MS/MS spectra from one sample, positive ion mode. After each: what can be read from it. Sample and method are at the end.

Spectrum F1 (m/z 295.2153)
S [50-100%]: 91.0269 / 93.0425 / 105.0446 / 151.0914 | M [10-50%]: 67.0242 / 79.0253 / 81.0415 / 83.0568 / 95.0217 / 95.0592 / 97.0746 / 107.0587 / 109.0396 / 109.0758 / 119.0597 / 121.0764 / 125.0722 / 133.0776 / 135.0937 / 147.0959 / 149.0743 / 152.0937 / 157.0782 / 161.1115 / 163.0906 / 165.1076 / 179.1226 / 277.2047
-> Precursor loses H2O to 277.2047. Low-mass fragments fit 121.0764 C7H9N2+, 119.0597 C7H7N2+, 109.0758 C6H9N2+, 105.0446 C6H5N2+. Retention 3.8 min.

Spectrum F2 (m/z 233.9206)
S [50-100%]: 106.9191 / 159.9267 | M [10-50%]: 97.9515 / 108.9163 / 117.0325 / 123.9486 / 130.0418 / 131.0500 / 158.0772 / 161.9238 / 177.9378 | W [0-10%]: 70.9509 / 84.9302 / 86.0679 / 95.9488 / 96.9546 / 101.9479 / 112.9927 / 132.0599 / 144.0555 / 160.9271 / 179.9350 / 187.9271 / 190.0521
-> Reads as inorganic or metal-containing ion. Retention 0.9 min.

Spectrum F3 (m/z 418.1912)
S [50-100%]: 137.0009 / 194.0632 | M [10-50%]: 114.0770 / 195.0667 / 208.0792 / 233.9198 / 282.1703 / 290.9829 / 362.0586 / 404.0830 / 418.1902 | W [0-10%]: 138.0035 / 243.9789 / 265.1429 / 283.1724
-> Not annotated. Retention 1.5 min.

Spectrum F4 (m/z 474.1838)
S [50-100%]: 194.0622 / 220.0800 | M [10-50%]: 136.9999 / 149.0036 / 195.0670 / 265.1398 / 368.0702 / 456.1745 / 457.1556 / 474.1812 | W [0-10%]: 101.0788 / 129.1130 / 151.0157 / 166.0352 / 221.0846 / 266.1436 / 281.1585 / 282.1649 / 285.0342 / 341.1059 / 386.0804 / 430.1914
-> Precursor loses NH3 to 457.1556. Low-mass fragments fit 129.1130 C5H13N4+. Retention 1.5 min.

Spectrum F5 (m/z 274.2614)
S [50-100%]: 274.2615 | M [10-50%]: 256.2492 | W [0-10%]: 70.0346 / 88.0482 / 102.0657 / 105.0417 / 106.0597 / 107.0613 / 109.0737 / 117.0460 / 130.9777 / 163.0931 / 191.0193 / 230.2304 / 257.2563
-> Precursor loses H2O to 256.2492. Low-mass fragments fit 102.0657 C3H8N3O+. Retention 4.2 min.

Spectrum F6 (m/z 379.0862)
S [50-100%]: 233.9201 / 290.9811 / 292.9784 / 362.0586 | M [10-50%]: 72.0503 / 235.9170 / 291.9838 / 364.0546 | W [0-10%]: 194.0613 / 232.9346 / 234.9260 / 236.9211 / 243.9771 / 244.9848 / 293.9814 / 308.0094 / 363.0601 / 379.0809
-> Probably not a sample metabolite as such: iron adduct ion, FeC14H27O6S+. Retention 0.9 min.

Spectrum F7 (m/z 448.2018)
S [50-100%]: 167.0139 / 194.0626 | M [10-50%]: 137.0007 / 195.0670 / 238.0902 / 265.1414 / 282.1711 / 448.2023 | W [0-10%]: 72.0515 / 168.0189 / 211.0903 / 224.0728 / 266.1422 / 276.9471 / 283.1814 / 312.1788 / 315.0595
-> No confident match or formula. Retention 2.5 min.

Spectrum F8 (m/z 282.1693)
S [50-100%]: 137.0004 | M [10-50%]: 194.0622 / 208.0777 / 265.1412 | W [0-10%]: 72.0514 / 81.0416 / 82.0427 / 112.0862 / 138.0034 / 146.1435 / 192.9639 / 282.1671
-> Precursor loses NH3 to 265.1412. Low-mass fragments fit 112.0862 C5H10N3+. Retention 1.6 min.

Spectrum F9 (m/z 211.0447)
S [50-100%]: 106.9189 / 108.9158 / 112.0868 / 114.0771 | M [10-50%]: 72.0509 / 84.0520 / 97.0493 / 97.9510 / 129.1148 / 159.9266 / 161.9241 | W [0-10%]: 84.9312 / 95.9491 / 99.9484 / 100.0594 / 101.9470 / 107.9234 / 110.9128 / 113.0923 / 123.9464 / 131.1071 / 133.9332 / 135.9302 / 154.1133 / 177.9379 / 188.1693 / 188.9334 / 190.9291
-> Unassigned. Retention 1.5 min.

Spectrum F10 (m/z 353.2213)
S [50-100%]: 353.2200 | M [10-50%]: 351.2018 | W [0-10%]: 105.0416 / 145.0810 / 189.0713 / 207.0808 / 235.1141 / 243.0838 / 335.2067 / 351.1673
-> Best ion formula, uncertain: C20H30N2NaO2+. A better scan would help confirm this. Retention 4.0 min.

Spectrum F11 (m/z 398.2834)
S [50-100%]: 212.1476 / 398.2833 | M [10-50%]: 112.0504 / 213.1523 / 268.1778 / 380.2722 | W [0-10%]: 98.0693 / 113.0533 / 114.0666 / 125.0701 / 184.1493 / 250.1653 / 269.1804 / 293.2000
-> Precursor loses H2O to 380.2722. Low-mass fragments fit 112.0504 C4H6N3O+. Retention 3.7 min.

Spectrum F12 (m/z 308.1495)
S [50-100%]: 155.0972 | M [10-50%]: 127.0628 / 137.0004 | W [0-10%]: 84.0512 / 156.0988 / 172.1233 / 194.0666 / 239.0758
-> Best ion formula, uncertain: C16H22NO5+. Another ion of the same compound would help confirm this. Some main peaks are unassigned, so the spectrum may be mixed. Retention 2.8 min.

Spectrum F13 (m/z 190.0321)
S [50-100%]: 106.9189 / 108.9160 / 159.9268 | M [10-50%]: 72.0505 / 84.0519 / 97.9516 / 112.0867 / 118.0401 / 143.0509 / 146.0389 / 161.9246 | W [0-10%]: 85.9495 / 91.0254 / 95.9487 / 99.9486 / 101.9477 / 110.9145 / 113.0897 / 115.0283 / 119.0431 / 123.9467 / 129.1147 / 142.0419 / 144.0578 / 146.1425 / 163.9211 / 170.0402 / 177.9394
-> Reads as inorganic or metal-containing ion. Retention 0.9 min.

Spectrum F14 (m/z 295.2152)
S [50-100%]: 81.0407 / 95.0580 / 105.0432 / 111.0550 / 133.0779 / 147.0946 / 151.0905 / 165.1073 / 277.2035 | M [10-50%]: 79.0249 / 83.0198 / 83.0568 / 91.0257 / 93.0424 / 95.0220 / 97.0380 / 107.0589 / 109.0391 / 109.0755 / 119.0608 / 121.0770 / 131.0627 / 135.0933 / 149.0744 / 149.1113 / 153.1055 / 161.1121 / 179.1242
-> Precursor loses H2O to 277.2035. Low-mass fragments fit 119.0608 C7H7N2+, 109.0755 C6H9N2+. Retention 4.1 min.

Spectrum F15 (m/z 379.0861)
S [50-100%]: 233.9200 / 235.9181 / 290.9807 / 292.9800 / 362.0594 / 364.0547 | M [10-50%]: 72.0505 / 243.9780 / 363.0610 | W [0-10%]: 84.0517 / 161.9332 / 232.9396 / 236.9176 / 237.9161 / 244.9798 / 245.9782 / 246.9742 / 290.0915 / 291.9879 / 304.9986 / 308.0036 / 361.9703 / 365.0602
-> Probably not a sample metabolite as such: iron adduct ion, FeC14H27O6S+. Retention 1.0 min.

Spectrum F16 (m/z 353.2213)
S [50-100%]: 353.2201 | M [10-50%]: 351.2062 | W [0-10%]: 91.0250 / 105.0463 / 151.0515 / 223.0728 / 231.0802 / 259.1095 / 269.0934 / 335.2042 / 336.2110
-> Best ion formula, uncertain: C20H30N2NaO2+. A better scan would help confirm this. Retention 4.1 min.

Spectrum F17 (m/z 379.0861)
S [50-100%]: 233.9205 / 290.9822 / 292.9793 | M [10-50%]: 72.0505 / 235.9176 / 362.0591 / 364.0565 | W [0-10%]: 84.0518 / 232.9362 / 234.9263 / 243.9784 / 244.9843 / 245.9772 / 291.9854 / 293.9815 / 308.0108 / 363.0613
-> Probably not a sample metabolite as such: iron adduct ion, FeC14H27O6S+. Retention 0.9 min.

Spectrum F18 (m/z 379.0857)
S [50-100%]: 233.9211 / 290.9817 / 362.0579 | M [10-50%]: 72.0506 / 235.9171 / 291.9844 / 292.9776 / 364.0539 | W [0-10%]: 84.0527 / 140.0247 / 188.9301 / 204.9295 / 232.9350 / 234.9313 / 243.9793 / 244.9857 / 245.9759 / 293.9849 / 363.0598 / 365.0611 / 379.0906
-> Probably not a sample metabolite as such: iron adduct ion, FeC14H27O6S+. Retention 0.9 min.

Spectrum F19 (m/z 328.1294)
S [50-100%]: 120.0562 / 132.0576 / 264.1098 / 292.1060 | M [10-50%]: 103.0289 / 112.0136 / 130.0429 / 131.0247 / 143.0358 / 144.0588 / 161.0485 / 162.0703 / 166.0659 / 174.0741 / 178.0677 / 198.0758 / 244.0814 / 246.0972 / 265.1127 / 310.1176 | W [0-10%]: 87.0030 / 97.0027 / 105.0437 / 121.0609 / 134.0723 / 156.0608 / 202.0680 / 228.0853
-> Precursor loses H2O to 310.1176. Low-mass fragments fit 166.0659 C12H8N+. Retention 0.6 min.

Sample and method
Sample origin: Clavariadelphus occidentalis
Instrument: impact HD
This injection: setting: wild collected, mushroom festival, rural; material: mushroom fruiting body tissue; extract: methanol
Study: Mount Pisgah Mushrooms 2019 Samples
MassIVE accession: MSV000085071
